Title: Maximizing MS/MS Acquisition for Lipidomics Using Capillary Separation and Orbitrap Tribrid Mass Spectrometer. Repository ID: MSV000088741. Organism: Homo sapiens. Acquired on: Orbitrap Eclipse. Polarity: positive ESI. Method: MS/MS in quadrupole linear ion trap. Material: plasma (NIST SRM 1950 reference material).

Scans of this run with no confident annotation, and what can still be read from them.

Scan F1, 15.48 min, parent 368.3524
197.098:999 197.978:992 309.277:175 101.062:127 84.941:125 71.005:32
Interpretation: Tentative composition C23H46NO2+. A better scan would help confirm this.

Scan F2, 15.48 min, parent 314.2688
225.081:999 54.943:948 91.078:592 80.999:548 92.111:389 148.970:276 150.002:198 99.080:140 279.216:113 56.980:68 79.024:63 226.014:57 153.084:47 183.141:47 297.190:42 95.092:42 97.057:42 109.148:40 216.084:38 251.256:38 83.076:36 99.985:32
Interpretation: Tentative composition C18H36NO3+. Much of the strong signal is not assigned to this ion.

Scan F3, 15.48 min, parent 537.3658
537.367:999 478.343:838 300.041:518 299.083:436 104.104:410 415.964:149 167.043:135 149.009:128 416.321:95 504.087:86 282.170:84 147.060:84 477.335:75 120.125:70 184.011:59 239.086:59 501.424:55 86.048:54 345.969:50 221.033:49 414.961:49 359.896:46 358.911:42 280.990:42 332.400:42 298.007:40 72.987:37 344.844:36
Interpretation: Tentative composition C26H54N2O7P+. Another ion of the same compound would help confirm this.

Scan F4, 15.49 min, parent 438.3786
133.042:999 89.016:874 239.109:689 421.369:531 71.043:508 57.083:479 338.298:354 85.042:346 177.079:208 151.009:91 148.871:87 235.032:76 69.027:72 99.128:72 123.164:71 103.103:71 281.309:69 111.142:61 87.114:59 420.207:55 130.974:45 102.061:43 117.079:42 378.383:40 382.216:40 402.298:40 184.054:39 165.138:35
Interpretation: Ion formula C23H52NO6+; adduct and structure open. A better scan would help confirm this.

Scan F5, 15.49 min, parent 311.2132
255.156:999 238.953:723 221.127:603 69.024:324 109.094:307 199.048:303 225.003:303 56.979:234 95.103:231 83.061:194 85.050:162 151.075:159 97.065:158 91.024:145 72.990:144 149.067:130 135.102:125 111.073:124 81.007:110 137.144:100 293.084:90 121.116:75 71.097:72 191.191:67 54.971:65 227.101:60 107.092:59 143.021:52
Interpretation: Formula: undetermined. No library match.

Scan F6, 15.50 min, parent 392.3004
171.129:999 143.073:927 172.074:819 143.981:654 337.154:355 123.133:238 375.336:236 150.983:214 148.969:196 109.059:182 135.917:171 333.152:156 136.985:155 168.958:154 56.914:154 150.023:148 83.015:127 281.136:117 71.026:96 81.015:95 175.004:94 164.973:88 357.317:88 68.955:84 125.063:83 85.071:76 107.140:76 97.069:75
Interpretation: Ion formula C20H42NO6+; adduct and structure open. A better scan would help confirm this. Much of the strong signal is not assigned to this ion.

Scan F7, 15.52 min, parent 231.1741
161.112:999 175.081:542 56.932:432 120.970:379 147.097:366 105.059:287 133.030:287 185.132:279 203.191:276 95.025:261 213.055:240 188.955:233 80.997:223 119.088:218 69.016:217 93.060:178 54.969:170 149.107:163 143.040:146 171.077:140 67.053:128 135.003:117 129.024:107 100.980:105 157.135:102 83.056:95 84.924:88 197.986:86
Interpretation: Tentative composition C16H23O+. The call may need more than this one scan.

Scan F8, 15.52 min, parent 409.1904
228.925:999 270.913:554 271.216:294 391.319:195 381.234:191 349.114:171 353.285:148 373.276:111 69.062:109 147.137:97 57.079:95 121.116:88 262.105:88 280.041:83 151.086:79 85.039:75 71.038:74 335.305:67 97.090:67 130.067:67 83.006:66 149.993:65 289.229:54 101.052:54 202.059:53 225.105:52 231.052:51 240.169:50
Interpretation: Formula: undetermined. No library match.

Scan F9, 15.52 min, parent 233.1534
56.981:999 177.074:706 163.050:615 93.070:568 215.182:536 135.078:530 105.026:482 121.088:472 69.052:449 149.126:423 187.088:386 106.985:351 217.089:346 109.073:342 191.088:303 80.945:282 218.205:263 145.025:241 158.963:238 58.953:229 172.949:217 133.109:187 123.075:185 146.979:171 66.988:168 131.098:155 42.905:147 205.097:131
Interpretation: Tentative composition C15H21O2+. May be an in-source fragment.

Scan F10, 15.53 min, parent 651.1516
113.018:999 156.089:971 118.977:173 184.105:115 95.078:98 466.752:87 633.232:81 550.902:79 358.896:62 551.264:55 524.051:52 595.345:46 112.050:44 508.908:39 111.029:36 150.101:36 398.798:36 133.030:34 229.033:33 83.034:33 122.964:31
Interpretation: Formula: undetermined. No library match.

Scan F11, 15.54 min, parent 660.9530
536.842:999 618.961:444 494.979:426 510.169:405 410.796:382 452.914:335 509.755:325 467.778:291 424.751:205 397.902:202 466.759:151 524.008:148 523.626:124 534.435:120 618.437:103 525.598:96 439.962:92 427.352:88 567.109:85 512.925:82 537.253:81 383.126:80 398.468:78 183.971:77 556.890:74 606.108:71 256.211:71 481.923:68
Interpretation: Reads as inorganic or metal-containing ion.

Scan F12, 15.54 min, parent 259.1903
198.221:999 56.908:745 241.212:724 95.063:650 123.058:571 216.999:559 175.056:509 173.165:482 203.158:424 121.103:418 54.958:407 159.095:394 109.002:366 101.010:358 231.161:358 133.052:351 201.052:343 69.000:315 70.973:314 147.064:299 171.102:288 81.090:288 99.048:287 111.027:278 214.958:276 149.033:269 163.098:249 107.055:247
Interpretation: Formula: undetermined. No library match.

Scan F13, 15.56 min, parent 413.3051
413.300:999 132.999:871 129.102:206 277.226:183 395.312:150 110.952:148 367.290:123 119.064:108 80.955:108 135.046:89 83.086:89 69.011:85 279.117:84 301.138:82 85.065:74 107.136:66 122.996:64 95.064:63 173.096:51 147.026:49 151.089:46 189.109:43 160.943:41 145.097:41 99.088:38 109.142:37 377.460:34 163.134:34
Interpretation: Formula: undetermined. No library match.

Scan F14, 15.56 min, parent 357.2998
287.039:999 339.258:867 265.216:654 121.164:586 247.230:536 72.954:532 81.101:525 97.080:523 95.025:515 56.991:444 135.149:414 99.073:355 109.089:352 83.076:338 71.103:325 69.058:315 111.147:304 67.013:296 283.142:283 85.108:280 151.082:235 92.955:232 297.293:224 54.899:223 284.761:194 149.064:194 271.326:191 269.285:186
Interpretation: Tentative composition C21H41O4+. A better scan would help confirm this. Much of the strong signal is not assigned to this ion.

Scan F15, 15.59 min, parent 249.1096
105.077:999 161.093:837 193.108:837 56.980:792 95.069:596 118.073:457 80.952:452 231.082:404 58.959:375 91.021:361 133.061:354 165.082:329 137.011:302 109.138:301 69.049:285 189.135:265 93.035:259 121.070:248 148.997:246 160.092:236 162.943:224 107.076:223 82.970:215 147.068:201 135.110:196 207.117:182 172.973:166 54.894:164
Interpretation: Ion formula C12H18NaO4+; adduct and structure open. Another ion of the same compound would help confirm this. Much of the strong signal is not assigned to this ion.

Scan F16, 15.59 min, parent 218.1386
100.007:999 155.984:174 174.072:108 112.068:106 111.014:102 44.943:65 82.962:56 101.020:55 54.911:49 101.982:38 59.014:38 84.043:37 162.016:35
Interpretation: Tentative composition C10H20NO4+. Much of the strong signal is not assigned to this ion.

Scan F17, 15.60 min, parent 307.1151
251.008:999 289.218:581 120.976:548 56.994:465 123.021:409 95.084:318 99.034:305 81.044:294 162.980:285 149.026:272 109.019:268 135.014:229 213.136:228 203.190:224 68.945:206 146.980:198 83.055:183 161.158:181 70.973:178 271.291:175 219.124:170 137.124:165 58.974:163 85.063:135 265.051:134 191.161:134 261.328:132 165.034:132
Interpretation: Tentative composition C14H20NaO6+.

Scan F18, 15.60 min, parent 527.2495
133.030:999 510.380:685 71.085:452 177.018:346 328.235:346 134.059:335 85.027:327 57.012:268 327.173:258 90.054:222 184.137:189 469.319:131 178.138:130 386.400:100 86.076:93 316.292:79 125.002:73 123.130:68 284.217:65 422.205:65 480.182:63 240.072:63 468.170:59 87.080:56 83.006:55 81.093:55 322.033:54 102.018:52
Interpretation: Formula: undetermined. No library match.

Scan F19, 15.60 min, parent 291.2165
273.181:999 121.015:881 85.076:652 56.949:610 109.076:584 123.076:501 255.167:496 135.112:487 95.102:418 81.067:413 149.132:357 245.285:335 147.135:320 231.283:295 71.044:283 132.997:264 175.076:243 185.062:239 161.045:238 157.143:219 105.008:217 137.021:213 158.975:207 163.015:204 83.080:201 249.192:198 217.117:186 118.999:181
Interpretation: Formula: undetermined. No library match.
